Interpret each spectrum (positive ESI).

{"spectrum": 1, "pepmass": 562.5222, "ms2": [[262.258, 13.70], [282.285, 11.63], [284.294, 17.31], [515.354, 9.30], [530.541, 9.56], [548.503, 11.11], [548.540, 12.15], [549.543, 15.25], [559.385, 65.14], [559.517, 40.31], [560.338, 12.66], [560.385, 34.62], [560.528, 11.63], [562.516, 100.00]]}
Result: Ion formula probably C36H68NO3+. This scan alone may not settle the call. Observed at 613 s.

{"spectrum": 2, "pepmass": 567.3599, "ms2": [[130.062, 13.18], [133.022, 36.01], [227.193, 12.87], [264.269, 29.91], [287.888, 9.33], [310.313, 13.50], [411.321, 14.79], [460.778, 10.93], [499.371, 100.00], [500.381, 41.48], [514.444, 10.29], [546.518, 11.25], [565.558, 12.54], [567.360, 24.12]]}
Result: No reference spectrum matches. Ranked ion formulas (unconfirmed): C28H52N2NaO8+ (score 0.11, explains 55%). Observed at 593 s.

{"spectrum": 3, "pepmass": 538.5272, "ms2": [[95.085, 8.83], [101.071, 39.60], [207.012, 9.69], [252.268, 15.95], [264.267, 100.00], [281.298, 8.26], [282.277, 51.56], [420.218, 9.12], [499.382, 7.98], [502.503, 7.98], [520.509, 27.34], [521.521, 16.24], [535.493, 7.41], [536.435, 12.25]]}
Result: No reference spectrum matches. No confident formula. Small ions: 101.071 C4H9N2O+, 95.085 C7H11+. Observed at 592 s.

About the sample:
Organism: Homo sapiens
Acquired on: maXis impact HD
Material: stool (fecal swab)
Method: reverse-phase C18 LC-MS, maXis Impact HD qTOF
Extract: 90% ethanol-water
Dataset: American Gut Phase 1 - Metabolomics
MassIVE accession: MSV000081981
